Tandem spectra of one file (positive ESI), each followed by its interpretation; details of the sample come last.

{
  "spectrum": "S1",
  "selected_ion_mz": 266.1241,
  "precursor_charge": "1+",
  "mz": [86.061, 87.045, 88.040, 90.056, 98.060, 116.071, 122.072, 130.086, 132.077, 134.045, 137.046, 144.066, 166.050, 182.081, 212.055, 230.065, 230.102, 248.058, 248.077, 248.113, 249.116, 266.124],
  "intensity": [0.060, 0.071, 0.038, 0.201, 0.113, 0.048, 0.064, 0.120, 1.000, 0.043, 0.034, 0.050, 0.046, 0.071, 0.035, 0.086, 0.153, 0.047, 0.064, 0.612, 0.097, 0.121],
  "label": ["C4H8NO+", "C4H7O2+", "", "C3H8NO2+", "C5H8NO+", "C5H10NO2+", "", "C6H12NO2+", "", "C4H8NO4+", "", "C6H10NO3+", "C8H8NO3+", "C9H12NO3+", "", "", "C10H16NO5+", "", "", "C10H18NO6+", "", "precursor"]
}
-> Ion C10H20NO7+, likely [M+H]+ of C10H19NO7; structure open. A better scan would help confirm this. Estimated probability 0.85. tR 0.3 min.
Candidates for C10H19NO7 [M+H]+, with the chance of each: 1-[(3-carboxypropyl)amino]-1-deoxy-fructofuranose, O=C(O)CCCNCC1(O)OC(CO)C(O)C1O, p=11%; O=CC(NCCCC(=O)O)C(O)C(O)C(O)CO (in silico), p=4%; O=C(O)CCCNCC(=O)C(O)C(O)C(O)CO, p=3%; none of these, p=82%

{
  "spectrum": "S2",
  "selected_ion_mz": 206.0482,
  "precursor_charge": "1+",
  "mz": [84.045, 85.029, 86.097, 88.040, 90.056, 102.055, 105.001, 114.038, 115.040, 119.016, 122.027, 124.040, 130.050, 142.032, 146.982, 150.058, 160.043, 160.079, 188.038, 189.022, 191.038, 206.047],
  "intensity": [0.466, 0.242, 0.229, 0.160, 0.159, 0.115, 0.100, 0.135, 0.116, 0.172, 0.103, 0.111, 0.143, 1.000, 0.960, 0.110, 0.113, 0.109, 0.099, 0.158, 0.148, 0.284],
  "label": ["C4H6NO+", "C4H5O2+", "C5H12N+", "C3H6NO2+", "C3H8NO2+", "C4H8NO2+", "C3H5O2S+", "C5H8NS+", "C5H7O3+", "C4H7O2S+", "C3H8NO2S+", "C6H6NO2+", "C5H8NO3+", "C6H8NOS+", "", "C5H12NO2S+", "C6H10NO2S+", "", "C7H10NO3S+", "C7H9O4S+", "", "precursor"]
}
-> Best ion formula, uncertain: C7H12NO4S+. This ion alone may not settle the call. Estimated probability 0.75. tR 0.4 min.

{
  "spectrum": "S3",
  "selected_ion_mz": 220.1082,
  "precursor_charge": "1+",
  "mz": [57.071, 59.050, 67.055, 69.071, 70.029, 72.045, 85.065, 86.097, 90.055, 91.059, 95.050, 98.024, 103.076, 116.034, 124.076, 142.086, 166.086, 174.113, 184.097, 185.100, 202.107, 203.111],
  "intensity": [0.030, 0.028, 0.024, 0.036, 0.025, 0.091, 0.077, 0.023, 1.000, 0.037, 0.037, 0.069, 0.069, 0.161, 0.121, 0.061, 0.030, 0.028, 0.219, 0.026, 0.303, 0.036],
  "label": ["", "", "", "", "", "C3H6NO+", "C5H9O+", "", "C3H8NO2+", "", "", "C4H4NO2+", "C5H11O2+", "", "C7H10NO+", "C7H12NO2+", "", "", "", "", "", ""]
}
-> Ion C11H14N3O2+, likely [M+H]+ of C11H13N3O2; structure open. Estimated probability 0.77. tR 0.6 min.

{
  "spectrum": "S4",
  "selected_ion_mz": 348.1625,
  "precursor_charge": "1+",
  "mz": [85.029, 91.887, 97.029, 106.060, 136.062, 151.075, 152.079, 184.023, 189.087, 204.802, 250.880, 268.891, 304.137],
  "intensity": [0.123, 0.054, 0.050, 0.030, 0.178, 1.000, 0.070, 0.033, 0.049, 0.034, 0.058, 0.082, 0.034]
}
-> By mass alone: 136.062 C5H6N5+, 85.029 C4H5O2+. Possible markers: 136.062 (protonated adenine). Formula candidates: C19H26NO3S+ 0.20. tR 1.1 min.

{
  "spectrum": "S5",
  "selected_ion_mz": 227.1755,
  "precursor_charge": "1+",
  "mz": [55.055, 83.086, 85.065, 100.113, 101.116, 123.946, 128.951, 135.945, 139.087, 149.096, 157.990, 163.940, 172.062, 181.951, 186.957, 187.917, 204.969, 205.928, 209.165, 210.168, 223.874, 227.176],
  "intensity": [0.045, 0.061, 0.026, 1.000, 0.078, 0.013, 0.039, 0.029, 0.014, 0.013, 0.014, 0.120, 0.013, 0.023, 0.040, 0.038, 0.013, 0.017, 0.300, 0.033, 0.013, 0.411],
  "label": ["C4H7+", "C6H11+", "", "C6H14N+", "", "", "", "", "", "", "", "", "", "", "", "", "", "", "C12H21N2O+", "", "", "precursor"]
}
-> Tentatively 1,8-diazacyclotetradecane-2,7-dione, O=C1CCCCC(=O)NCCCCCCN1 (C12H22N2O2, [M+H]+). Estimated probability 0.61. tR 1.3 min.
Candidates for C12H22N2O2 [M+H]+, with the chance of each: 1,8-diazacyclotetradecane-2,7-dione, O=C1CCCCC(=O)NCCCCCCN1, p=61%; none of these, p=39%

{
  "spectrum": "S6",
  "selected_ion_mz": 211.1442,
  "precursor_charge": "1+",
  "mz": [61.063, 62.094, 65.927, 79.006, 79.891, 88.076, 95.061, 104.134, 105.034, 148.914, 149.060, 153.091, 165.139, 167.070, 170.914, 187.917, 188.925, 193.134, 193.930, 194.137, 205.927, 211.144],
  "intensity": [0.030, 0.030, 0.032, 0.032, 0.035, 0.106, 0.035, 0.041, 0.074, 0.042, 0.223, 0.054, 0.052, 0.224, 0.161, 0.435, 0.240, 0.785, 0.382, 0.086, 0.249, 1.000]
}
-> Best ion formula, uncertain: C11H19N2O2+. Some main peaks are unassigned, so the spectrum may be mixed. tR 1.9 min.

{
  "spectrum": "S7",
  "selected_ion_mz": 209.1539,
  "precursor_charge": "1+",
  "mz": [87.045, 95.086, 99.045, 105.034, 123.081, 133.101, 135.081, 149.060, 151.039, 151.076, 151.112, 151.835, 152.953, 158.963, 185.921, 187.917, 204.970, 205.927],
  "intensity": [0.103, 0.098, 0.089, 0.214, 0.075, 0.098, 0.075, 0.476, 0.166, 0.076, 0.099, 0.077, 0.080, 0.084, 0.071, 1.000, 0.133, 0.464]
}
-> Ion C13H21O2+, likely [M+H]+ of C13H20O2; structure open. Some main peaks are unassigned, so the spectrum may be mixed. tR 2.0 min.

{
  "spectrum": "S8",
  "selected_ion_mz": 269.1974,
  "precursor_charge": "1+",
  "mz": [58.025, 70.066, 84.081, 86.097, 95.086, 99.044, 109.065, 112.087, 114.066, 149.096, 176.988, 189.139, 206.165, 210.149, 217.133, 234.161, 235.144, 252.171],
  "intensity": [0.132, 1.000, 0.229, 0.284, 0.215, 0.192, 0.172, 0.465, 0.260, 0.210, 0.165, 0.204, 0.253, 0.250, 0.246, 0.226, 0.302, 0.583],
  "label": ["", "C4H8N+", "C5H10N+", "C5H12N+", "C7H11+", "C5H7O2+", "C7H9O+", "C5H10N3+", "C4H8N3O+", "C10H13O+", "", "C12H17N2+", "C12H20N3+", "C12H20NO2+", "", "C13H20N3O+", "", "C13H22N3O2+"]
}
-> Best ion formula, uncertain: C13H25N4O2+. Estimated probability 0.54. tR 2.5 min.

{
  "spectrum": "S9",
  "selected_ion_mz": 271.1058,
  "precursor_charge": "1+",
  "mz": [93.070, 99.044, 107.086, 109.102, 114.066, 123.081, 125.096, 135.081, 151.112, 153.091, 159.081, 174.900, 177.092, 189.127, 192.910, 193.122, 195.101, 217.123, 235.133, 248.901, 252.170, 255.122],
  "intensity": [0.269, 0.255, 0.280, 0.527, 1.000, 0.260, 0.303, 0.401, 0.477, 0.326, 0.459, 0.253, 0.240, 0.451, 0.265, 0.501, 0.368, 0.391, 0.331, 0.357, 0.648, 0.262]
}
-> By mass alone: 159.081 C11H11O+, 151.112 C10H15O+, 135.081 C9H11O+, 125.096 C8H13O+, 123.081 C8H11O+, 114.066 C4H8N3O+, 109.102 C8H13+, 107.086 C8H11+, 99.044 C5H7O2+, 93.070 C7H9+. tR 2.6 min.

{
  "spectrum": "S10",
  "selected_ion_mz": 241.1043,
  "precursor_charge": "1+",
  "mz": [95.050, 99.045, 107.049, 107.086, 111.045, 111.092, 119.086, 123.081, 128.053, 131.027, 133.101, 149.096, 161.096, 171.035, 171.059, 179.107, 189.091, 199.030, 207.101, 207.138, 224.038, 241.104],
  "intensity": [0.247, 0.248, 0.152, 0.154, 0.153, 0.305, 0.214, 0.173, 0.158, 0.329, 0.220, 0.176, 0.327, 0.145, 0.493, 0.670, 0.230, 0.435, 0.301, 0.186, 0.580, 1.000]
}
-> By mass alone: 111.092 C6H11N2+, 99.045 C5H7O2+. tR 2.6 min.

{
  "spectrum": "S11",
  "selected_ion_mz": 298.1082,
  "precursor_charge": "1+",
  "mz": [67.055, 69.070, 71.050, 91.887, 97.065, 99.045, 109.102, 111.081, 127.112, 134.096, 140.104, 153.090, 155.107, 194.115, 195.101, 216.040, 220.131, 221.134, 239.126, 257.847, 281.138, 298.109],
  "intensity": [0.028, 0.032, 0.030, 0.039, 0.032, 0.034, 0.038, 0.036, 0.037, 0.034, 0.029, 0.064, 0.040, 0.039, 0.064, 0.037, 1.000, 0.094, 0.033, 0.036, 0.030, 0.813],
  "label": ["", "", "", "", "", "", "", "", "", "", "", "C7H14NaO2+", "", "", "C11H15O3+", "", "C11H19NNaO2+", "", "", "", "", "precursor"]
}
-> Ion C12H21NNaO4S+, likely [M+Na]+ of C12H21NO4S; structure open. This ion alone may not settle the call. Estimated probability 0.76. tR 2.7 min.

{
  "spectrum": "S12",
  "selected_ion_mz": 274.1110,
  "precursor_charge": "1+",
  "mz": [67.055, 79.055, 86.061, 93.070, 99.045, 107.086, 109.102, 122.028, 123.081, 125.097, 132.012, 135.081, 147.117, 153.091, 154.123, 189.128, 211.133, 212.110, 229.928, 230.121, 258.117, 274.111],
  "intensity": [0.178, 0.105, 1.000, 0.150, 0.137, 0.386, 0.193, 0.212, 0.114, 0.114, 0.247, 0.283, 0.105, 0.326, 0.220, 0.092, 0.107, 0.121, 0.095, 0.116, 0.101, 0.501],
  "label": ["C5H7+", "C6H7+", "C4H8NO+", "C7H9+", "C5H7O2+", "C8H11+", "C8H13+", "C3H8NO2S+", "C8H11O+", "C8H13O+", "C4H6NO2S+", "C9H11O+", "C11H15+", "C9H13O2+", "C9H16NO+", "", "C12H19O3+", "C11H18NOS+", "", "C11H20NO2S+", "", "precursor"]
}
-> Best ion formula, uncertain: C12H20NO4S+. Estimated probability 0.59. tR 2.8 min.

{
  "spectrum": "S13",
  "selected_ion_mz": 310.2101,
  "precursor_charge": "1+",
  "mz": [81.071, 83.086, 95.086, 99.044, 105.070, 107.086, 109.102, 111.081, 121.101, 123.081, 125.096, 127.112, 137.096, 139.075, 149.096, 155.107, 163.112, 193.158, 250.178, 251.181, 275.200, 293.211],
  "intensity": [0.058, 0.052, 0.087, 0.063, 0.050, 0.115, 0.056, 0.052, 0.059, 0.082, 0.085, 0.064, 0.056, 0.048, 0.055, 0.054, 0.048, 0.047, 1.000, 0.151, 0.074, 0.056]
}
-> By mass alone: 155.107 C9H15O2+, 127.112 C8H15O+, 125.096 C8H13O+, 111.081 C7H11O+, 109.102 C8H13+, 107.086 C8H11+, 105.070 C8H9+, 99.044 C5H7O2+, 95.086 C7H11+, 83.086 C6H11+. tR 3.3 min.

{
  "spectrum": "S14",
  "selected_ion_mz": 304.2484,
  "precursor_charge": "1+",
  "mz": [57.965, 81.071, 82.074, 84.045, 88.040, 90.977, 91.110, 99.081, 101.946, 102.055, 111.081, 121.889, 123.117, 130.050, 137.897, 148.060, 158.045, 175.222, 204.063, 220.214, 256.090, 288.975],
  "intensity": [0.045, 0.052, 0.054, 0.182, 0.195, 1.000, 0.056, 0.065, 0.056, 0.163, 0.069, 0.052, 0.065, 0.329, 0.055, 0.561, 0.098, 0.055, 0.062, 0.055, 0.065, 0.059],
  "label": ["", "C6H9+", "", "C4H6NO+", "C3H6NO2+", "", "", "C6H11O+", "", "C4H8NO2+", "C7H11O+", "", "C9H15+", "C5H8NO3+", "", "C5H10NO4+", "", "", "", "", "", ""]
}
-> Ion formula C16H34NO4+; adduct and structure open. This ion alone may not settle the call. Estimated probability 0.92. tR 4.1 min.

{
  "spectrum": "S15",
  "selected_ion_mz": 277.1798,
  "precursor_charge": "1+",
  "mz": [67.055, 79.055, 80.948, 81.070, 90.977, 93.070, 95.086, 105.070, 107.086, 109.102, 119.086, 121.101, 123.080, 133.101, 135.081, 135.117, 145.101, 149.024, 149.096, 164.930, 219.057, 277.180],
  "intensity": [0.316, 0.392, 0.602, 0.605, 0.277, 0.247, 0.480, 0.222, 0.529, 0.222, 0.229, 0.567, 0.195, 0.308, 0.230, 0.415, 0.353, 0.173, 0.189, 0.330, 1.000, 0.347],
  "label": ["C5H7+", "C6H7+", "", "C6H9+", "", "C7H9+", "C7H11+", "C8H9+", "C8H11+", "C8H13+", "C9H11+", "C9H13+", "C8H11O+", "C10H13+", "C9H11O+", "C10H15+", "C11H13+", "C8H5O3+", "C10H13O+", "", "", "precursor"]
}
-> Ion formula C17H25O3+; adduct and structure open. Estimated probability 0.99. tR 4.2 min.

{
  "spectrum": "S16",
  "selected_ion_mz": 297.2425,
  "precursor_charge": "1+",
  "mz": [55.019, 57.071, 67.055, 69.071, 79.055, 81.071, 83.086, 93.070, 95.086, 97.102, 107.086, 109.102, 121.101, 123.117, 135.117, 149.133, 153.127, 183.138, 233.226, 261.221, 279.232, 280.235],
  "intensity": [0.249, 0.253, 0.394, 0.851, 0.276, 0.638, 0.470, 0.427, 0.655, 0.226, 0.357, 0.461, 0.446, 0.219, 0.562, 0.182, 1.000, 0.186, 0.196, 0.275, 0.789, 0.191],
  "label": ["C3H3O+", "C4H9+", "C5H7+", "C5H9+", "C6H7+", "C6H9+", "C6H11+", "C7H9+", "C7H11+", "C7H13+", "C8H11+", "C8H13+", "C9H13+", "C9H15+", "C10H15+", "C11H17+", "C10H17O+", "C11H19O2+", "C17H29+", "C18H29O+", "C18H31O2+", ""]
}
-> Probably FA 18:2;O, C18H32O3, as [M+H]+. Estimated probability 0.89. tR 5.9 min.

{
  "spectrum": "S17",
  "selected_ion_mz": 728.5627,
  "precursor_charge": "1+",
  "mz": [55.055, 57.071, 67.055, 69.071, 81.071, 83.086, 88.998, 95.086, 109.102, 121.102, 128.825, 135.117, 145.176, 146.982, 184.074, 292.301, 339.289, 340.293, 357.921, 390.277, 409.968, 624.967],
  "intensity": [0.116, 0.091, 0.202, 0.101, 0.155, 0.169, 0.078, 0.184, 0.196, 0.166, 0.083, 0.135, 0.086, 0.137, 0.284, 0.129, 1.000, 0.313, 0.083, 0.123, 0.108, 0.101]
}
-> By mass alone: 135.117 C10H15+, 121.102 C9H13+, 109.102 C8H13+, 95.086 C7H11+, 83.086 C6H11+. tR 6.6 min.

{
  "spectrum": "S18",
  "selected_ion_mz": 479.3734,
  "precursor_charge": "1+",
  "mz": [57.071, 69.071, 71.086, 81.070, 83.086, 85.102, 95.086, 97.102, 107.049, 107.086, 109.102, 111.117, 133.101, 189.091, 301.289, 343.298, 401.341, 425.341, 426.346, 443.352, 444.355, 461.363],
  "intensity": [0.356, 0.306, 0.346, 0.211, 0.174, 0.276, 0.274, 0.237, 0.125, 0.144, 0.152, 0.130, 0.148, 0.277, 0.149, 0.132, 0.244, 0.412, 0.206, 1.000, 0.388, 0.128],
  "label": ["C4H9+", "C5H9+", "C5H11+", "C6H9+", "C6H11+", "C6H13+", "C7H11+", "C7H13+", "C7H7O+", "C8H11+", "C8H13+", "C8H15+", "C10H13+", "C12H13O2+", "", "", "", "", "", "", "", "C29H49O4+"]
}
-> Ion C29H51O5+, likely [M+H]+ of C29H50O5; structure open. Estimated probability 0.96. tR 6.7 min.

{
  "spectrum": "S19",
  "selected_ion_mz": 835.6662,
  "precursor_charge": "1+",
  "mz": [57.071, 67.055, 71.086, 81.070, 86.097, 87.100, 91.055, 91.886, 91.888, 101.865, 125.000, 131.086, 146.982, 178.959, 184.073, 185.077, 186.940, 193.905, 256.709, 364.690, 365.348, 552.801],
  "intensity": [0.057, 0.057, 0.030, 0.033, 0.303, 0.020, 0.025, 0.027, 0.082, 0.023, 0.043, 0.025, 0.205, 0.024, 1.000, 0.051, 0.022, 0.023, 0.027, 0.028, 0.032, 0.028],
  "label": ["C4H9+", "C5H7+", "", "", "C5H12N+", "", "", "", "", "", "", "", "C2H5NaO4P+", "", "", "", "", "", "", "", "", ""]
}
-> Best ion formula, uncertain: C47H93N2NaO6P+. Estimated probability 0.60. tR 7.0 min.

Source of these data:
Organism: Homo sapiens
Mass spectrometer: Q Exactive
Study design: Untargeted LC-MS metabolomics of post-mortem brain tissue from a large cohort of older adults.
Material: brain tissue
Project: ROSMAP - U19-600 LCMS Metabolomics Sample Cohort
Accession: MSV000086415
